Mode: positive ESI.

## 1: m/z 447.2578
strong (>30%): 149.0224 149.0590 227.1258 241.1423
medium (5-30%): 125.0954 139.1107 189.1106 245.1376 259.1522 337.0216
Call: Best ion formula, uncertain: C22H39O9+. RT 5.1 min.
Annotated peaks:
m/z 125.0954 C8H13O+
m/z 139.1107 C9H15O+
m/z 149.0224 C8H5O3+
m/z 149.0590 C9H9O2+
m/z 189.1106 C9H17O4+
m/z 227.1258 C12H19O4+
m/z 241.1423 C13H21O4+
m/z 245.1376 C12H21O5+
m/z 259.1522 C13H23O5+

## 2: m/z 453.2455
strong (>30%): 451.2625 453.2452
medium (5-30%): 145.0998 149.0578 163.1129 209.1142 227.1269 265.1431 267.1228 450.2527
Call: Unassigned. RT 5.2 min.

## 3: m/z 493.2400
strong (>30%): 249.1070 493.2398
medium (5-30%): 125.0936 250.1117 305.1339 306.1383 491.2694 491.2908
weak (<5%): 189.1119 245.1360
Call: Ion C24H38NaO9+, likely [M+Na]+ of C24H38O9; structure open. This scan alone may not settle the call. Estimated probability 0.79. RT 5.2 min.
Annotated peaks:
m/z 189.1119 C9H17O4+
m/z 249.1070 C12H18NaO4+
m/z 493.2398 precursor

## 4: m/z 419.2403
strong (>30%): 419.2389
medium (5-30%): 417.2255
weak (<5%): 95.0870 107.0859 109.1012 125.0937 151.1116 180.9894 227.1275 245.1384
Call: Best ion formula, uncertain: C22H36NaO6+. Estimated probability 0.51. RT 5.3 min.
Annotated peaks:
m/z 107.0859 C8H11+
m/z 109.1012 C8H13+
m/z 151.1116 C10H15O+
m/z 227.1275 C12H19O4+
m/z 245.1384 C12H21O5+
m/z 419.2389 precursor

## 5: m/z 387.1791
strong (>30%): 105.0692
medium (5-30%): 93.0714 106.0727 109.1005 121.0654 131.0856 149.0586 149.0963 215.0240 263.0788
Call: [M+H]+ of C22H26O6; best candidate, uncertain: Cc1ccc(C2OC3COC(c4ccc(C)cc4)OC3C(C(O)CO)O2)cc1. Estimated probability 0.50. RT 5.3 min.
Annotated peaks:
m/z 105.0692 C8H9+
m/z 109.1005 C8H13+
m/z 121.0654 C8H9O+
m/z 131.0856 C10H11+
m/z 149.0586 C9H9O2+
m/z 149.0963 C10H13O+
Chance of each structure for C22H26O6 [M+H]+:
Cc1ccc(C2OC3COC(c4ccc(C)cc4)OC3C(C(O)CO)O2)cc1 50%
none of these 50%

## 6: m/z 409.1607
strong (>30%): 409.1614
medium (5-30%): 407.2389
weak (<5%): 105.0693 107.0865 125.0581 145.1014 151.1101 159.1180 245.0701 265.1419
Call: Best ion formula, uncertain: C22H26NaO6+. This scan alone may not settle the call. Estimated probability 0.73. RT 5.3 min.
Annotated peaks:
m/z 105.0693 C8H9+
m/z 107.0865 C8H11+
m/z 145.1014 C11H13+
m/z 409.1614 precursor
Chance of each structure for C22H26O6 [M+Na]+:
Cc1cccc(C2OC3COC(c4cccc(C)c4)OC3C(C(O)CO)O2)c1 12%
none of these 88%

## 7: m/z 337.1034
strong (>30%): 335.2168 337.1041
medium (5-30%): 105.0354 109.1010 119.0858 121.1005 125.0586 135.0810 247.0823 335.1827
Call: Composition C18H18NaO5+; not identified further. This scan alone may not settle the call. RT 5.4 min.

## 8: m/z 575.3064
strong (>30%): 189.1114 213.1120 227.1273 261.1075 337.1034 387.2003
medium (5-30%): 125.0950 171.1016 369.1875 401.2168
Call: Best ion formula, uncertain: C28H47O12+. RT 5.5 min.
Annotated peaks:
m/z 125.0950 C8H13O+
m/z 171.1016 C9H15O3+
m/z 189.1114 C9H17O4+
m/z 213.1120 C11H17O4+
m/z 227.1273 C12H19O4+
m/z 369.1875 C19H29O7+
m/z 387.2003 C19H31O8+
m/z 401.2168 C20H33O8+

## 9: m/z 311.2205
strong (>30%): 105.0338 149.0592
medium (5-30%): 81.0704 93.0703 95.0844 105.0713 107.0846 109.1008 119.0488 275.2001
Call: Composition C18H31O4+; not identified further. This scan alone may not settle the call. Estimated probability 0.97. RT 5.5 min.
Annotated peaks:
m/z 81.0704 C6H9+
m/z 93.0703 C7H9+
m/z 95.0844 C7H11+
m/z 105.0338 C7H5O+
m/z 107.0846 C8H11+
m/z 109.1008 C8H13+
m/z 119.0488 C8H7O+
m/z 149.0592 C9H9O2+
m/z 275.2001 C18H27O2+ loss of 2 H2O

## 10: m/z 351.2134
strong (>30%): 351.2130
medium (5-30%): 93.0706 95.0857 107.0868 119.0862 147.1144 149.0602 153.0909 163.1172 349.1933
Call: Ion C20H31O5+, likely [M+H]+ of C20H30O5; structure open. This scan alone may not settle the call. Estimated probability 0.71. RT 5.5 min.
Annotated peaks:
m/z 93.0706 C7H9+
m/z 95.0857 C7H11+
m/z 107.0868 C8H11+
m/z 119.0862 C9H11+
m/z 147.1144 C11H15+
m/z 149.0602 C9H9O2+
m/z 153.0909 C9H13O2+
m/z 351.2130 precursor

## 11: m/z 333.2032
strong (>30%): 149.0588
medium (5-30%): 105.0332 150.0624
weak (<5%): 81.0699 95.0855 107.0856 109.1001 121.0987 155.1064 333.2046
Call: Best ion formula, uncertain: C20H29O4+. This scan alone may not settle the call. Estimated probability 0.81. RT 5.5 min.
Annotated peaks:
m/z 95.0855 C7H11+
m/z 105.0332 C7H5O+
m/z 109.1001 C8H13+
m/z 149.0588 C9H9O2+
m/z 333.2046 precursor

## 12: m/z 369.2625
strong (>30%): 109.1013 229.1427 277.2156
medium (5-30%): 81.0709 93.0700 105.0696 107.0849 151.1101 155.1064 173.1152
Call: Ion C21H37O5+, likely [M+H]+ of C21H36O5; structure open. Estimated probability 0.77. RT 5.5 min.
Annotated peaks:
m/z 81.0709 C6H9+
m/z 93.0700 C7H9+
m/z 105.0696 C8H9+
m/z 107.0849 C8H11+
m/z 109.1013 C8H13+
m/z 151.1101 C10H15O+
m/z 155.1064 C9H15O2+
m/z 173.1152 C9H17O3+
m/z 229.1427 C12H21O4+
m/z 277.2156 C18H29O2+ loss of C3H8O3

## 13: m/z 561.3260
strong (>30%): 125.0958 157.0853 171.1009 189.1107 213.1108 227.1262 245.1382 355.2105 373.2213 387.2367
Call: Best ion formula, uncertain: C28H49O11+. RT 5.5 min.
Annotated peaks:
m/z 125.0958 C8H13O+
m/z 157.0853 C8H13O3+
m/z 171.1009 C9H15O3+
m/z 189.1107 C9H17O4+
m/z 213.1108 C11H17O4+
m/z 227.1262 C12H19O4+
m/z 245.1382 C12H21O5+
m/z 355.2105 C19H31O6+
m/z 373.2213 C19H33O7+
m/z 387.2367 C20H35O7+

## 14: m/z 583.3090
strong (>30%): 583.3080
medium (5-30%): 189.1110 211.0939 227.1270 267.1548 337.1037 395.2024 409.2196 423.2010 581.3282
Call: Ion C28H48NaO11+, likely [M+Na]+ of C28H48O11; structure open. Estimated probability 0.74. RT 5.5 min.
Annotated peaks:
m/z 189.1110 C9H17O4+
m/z 227.1270 C12H19O4+
m/z 423.2010 C20H32NaO8+
m/z 583.3080 precursor

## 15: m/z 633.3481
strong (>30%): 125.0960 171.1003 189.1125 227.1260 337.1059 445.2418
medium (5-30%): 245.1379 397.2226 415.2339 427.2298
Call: Best ion formula, uncertain: C31H53O13+. RT 5.6 min.
Annotated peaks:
m/z 125.0960 C8H13O+
m/z 171.1003 C9H15O3+
m/z 189.1125 C9H17O4+
m/z 227.1260 C12H19O4+
m/z 245.1379 C12H21O5+
m/z 337.1059 C20H17O5+
m/z 397.2226 C21H33O7+
m/z 415.2339 C21H35O8+
m/z 427.2298 C22H35O8+
m/z 445.2418 C22H37O9+

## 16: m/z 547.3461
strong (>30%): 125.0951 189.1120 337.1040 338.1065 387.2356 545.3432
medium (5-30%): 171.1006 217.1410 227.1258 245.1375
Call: Ion C28H51O10+, likely [M+H]+ of C28H50O10; structure open. This scan alone may not settle the call. Estimated probability 0.71. RT 5.6 min.
Annotated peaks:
m/z 125.0951 C8H13O+
m/z 171.1006 C9H15O3+
m/z 189.1120 C9H17O4+
m/z 217.1410 C11H21O4+
m/z 227.1258 C12H19O4+
m/z 245.1375 C12H21O5+
m/z 387.2356 C20H35O7+

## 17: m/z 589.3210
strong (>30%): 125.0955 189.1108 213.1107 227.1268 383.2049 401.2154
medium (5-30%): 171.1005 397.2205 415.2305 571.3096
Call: Best ion formula, uncertain: C29H49O12+. RT 5.6 min.
Annotated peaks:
m/z 125.0955 C8H13O+
m/z 171.1005 C9H15O3+
m/z 189.1108 C9H17O4+
m/z 213.1107 C11H17O4+
m/z 227.1268 C12H19O4+
m/z 383.2049 C20H31O7+
m/z 397.2205 C21H33O7+
m/z 401.2154 C20H33O8+
m/z 415.2305 C21H35O8+
m/z 571.3096 C29H47O11+ loss of H2O

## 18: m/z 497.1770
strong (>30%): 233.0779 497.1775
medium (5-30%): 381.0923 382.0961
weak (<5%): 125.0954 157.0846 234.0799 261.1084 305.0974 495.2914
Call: Ion C25H30NaO9+, likely [M+Na]+ of C25H30O9; structure open. Likely class: Benzene and substituted derivatives. Estimated probability 0.89. RT 5.7 min.
Annotated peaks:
m/z 125.0954 C8H13O+
m/z 381.0923 C19H18NaO7+
m/z 497.1775 precursor

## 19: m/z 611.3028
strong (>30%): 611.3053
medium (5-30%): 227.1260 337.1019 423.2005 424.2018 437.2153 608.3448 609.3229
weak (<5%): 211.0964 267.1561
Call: Composition C29H48NaO12+; not identified further. Likely class: Glycerolipids. This scan alone may not settle the call. Estimated probability 0.94. RT 5.7 min.
Annotated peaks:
m/z 211.0964 C11H15O4+
m/z 611.3053 precursor

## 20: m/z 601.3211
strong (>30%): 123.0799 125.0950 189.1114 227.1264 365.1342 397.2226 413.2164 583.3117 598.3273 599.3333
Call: Ion C30H49O12+, likely [M+H]+ of C30H48O12; structure open. This scan alone may not settle the call. Estimated probability 0.85. RT 5.7 min.
Annotated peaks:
m/z 123.0799 C8H11O+
m/z 125.0950 C8H13O+
m/z 189.1114 C9H17O4+
m/z 227.1264 C12H19O4+
m/z 397.2226 C21H33O7+
m/z 413.2164 C21H33O8+
m/z 583.3117 C30H47O11+ loss of H2O

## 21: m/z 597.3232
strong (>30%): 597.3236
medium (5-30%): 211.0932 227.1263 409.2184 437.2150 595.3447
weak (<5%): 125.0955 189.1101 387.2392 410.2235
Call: Composition C29H50NaO11+; not identified further. Likely class: Glycerolipids. Estimated probability 0.98. RT 5.7 min.
Annotated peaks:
m/z 125.0955 C8H13O+
m/z 189.1101 C9H17O4+
m/z 387.2392 C20H35O7+
m/z 437.2150 C21H34NaO8+
m/z 597.3236 precursor

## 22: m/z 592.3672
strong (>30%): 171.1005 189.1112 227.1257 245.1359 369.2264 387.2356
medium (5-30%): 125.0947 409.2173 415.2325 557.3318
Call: Best ion formula, uncertain: C29H54NO11+. This ion alone may not settle the call. Estimated probability 0.63. RT 5.7 min.
Annotated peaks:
m/z 125.0947 C8H13O+
m/z 171.1005 C9H15O3+
m/z 189.1112 C9H17O4+
m/z 227.1257 C12H19O4+
m/z 245.1359 C12H21O5+
m/z 369.2264 C20H33O6+
m/z 387.2356 C20H35O7+
m/z 415.2325 C21H35O8+
m/z 557.3318 C29H49O10+ loss of H2O + NH3

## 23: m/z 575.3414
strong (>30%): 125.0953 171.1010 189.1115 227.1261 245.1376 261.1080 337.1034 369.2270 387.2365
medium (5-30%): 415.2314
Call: Best ion formula, uncertain: C29H51O11+. RT 5.7 min.
Annotated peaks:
m/z 125.0953 C8H13O+
m/z 171.1010 C9H15O3+
m/z 189.1115 C9H17O4+
m/z 227.1261 C12H19O4+
m/z 245.1376 C12H21O5+
m/z 261.1080 C15H17O4+
m/z 369.2270 C20H33O6+
m/z 387.2365 C20H35O7+
m/z 415.2314 C21H35O8+

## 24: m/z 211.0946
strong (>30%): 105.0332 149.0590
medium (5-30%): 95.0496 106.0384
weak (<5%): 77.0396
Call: Likely 2-(2-Hydroxyethoxy)ethyl benzoate, O=C(OCCOCCO)c1ccccc1 (C11H14O4, [M+H]+). Likely class: Benzene and substituted derivatives. Estimated probability 0.75. RT 5.8 min.
Annotated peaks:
m/z 95.0496 C6H7O+
m/z 105.0332 C7H5O+ benzoyl
m/z 149.0590 C9H9O2+ loss of C2H6O2
Chance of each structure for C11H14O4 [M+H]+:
2-(2-Hydroxyethoxy)ethyl benzoate, O=C(OCCOCCO)c1ccccc1 75%
none of these 25%

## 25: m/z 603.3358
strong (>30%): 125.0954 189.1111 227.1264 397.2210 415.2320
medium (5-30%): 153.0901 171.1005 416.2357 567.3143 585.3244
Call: Best ion formula, uncertain: C30H51O12+. RT 5.8 min.
Annotated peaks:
m/z 125.0954 C8H13O+
m/z 153.0901 C9H13O2+
m/z 171.1005 C9H15O3+
m/z 189.1111 C9H17O4+
m/z 227.1264 C12H19O4+
m/z 397.2210 C21H33O7+
m/z 415.2320 C21H35O8+
m/z 567.3143 C30H47O10+ loss of 2 H2O
m/z 585.3244 C30H49O11+ loss of H2O

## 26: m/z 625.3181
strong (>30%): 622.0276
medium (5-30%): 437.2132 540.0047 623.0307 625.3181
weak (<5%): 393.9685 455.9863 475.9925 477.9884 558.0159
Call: Best ion formula, uncertain: C30H50NaO12+. This scan alone may not settle the call. Much of the strong signal is not assigned to this ion. RT 5.8 min.

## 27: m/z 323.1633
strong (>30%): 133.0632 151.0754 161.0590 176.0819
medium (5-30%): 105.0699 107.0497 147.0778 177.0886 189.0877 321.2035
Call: Composition C21H23O3+; not identified further. This scan alone may not settle the call. Estimated probability 0.91. RT 5.9 min.
Annotated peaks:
m/z 105.0699 C8H9+
m/z 107.0497 C7H7O+
m/z 133.0632 C9H9O+
m/z 147.0778 C10H11O+
m/z 151.0754 C9H11O2+
m/z 161.0590 C10H9O2+
m/z 177.0886 C11H13O2+

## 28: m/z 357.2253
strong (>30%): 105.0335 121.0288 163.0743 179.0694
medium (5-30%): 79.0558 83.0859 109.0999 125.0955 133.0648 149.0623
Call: Fragments with one fitting formula: 83.0859 C6H11+. RT 5.9 min.

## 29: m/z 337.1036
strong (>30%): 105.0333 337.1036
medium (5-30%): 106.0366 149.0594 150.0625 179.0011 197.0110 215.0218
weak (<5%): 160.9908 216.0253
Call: Likely Diethylene glycol dibenzoate, O=C(OCCOCCOC(=O)c1ccccc1)c1ccccc1 (C18H18O5, [M+Na]+). Likely class: Benzene and substituted derivatives. Estimated probability 0.88. RT 6.0 min.
Annotated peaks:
m/z 105.0333 C7H5O+ benzoyl
m/z 149.0594 C9H9O2+
m/z 337.1036 precursor
Chance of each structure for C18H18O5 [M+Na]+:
Diethylene glycol dibenzoate, O=C(OCCOCCOC(=O)c1ccccc1)c1ccccc1 88%
none of these 12%

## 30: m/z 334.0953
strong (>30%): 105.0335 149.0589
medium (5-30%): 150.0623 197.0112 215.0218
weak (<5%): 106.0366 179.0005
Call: Ranked ion formulas (unconfirmed): C15H17N3O4P+ (score 0.11, explains 100%). RT 6.0 min.

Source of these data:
Species: Homo sapiens
Acquired on: maXis
Preparation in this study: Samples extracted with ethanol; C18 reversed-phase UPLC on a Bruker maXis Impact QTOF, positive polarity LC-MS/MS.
Method: C18 RP-UPLC maXis Impact positive mode
Material: oral cavity swab
Clinical group: healthy late preterm infant
Keywords: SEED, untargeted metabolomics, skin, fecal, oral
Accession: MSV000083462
